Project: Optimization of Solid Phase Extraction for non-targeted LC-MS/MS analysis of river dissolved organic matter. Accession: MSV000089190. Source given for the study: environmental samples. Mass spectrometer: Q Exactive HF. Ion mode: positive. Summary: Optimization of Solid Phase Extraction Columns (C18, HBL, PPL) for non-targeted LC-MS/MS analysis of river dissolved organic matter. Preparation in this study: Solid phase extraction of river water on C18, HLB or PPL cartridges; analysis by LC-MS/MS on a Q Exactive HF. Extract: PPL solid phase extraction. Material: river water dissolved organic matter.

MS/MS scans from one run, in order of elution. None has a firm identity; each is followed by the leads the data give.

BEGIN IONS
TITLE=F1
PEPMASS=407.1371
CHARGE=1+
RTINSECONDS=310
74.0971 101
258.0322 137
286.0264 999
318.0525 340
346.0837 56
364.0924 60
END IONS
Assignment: [M+H]+ of C20H23ClN2O5, probably Amlodipine metabolite M9, CCOC(=O)c1c(COCCN)nc(C)c(C(=O)OC)c1-c1ccccc1Cl. Some main peaks are unassigned, so the spectrum may be mixed.

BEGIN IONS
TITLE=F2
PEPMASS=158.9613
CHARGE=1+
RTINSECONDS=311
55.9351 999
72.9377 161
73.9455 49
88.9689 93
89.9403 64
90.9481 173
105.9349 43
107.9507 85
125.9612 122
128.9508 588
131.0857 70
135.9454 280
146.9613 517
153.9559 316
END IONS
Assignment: Likely inorganic or metal-containing ion. (p = 0.80)

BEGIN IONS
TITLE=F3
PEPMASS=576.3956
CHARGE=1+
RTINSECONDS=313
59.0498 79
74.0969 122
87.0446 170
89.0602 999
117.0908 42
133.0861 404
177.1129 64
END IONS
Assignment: Ion C26H58NO12+, likely [M+NH4]+ of C26H54O12; structure open. Likely class: Organooxygen compounds. (p = 0.83).
Possible structures for C26H54O12 [M+NH4]+ (probability): CCCCOCCOCCOCCOCCOCCOCCOCCOCCOCCOCCOCCO, p=0.20; CC(C)(C)OCCOCCOCCOCCOCCOCCOCCOCCOCCOCCOCCO (in silico), p=0.04; something else, p=0.76
Peak formulas, by exact mass: m/z 177.1129 C8H17O4+; m/z 133.0861 C6H13O3+; m/z 117.0908 C6H13O2+; m/z 89.0602 C4H9O2+; m/z 87.0446 C4H7O2+; m/z 59.0498 C3H7O+

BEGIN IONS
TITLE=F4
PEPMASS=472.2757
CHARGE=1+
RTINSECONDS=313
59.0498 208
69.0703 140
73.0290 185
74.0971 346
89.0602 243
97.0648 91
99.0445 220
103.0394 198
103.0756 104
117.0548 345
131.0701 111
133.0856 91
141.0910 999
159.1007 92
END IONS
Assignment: Best ion formula, uncertain: C20H42NO11+. (p = 0.68).
Peak formulas, by exact mass: m/z 141.0910 C8H13O2+; m/z 133.0856 C6H13O3+; m/z 131.0701 C6H11O3+; m/z 117.0548 C5H9O3+; m/z 103.0756 C5H11O2+; m/z 103.0394 C4H7O3+; m/z 99.0445 C5H7O2+; m/z 97.0648 C6H9O+; m/z 89.0602 C4H9O2+; m/z 73.0290 C3H5O2+; m/z 69.0703 C5H9+; m/z 59.0498 C3H7O+

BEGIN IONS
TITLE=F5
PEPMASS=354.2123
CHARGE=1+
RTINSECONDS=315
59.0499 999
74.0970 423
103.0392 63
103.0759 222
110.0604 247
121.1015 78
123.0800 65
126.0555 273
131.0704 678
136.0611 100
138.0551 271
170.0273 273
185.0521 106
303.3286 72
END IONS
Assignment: Best ion formula, uncertain: C15H32NO8+. (p = 0.70).
Peak formulas, by exact mass: m/z 131.0704 C6H11O3+; m/z 123.0800 C8H11O+; m/z 121.1015 C9H13+; m/z 103.0759 C5H11O2+; m/z 103.0392 C4H7O3+; m/z 59.0499 C3H7O+

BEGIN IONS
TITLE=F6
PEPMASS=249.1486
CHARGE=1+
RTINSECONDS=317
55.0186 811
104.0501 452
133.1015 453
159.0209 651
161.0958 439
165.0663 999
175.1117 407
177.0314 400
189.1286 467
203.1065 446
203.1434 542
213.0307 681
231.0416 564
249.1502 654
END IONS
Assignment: Ion C15H21O3+, likely [M+H]+ of C15H20O3; structure open. (p = 0.76).
Peak formulas, by exact mass: m/z 249.1502 precursor; m/z 203.1434 C14H19O+; m/z 203.1065 C13H15O2+; m/z 189.1286 C13H17O+; m/z 175.1117 C12H15O+; m/z 161.0958 C11H13O+; m/z 133.1015 C10H13+; m/z 55.0186 C3H3O+

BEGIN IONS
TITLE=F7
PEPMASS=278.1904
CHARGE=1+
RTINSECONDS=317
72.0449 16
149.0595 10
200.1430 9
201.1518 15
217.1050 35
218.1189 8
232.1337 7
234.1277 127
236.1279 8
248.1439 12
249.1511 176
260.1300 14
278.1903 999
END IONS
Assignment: Candidate ion formulas, none certain: C20H24N+, score 0.95. If right, neutral C20H23N, [M+H]+. If C20H24N+: fragments: 248.1439 C18H18N+, 234.1277 C17H16N+, 200.1430 C14H18N+.

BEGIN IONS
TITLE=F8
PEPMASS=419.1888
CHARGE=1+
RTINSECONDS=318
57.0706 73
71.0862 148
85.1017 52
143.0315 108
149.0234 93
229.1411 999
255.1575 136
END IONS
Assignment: By mass alone: 85.1017 C6H13+. Candidate ion formulas, none certain: C17H32NaO10+, score 0.28.
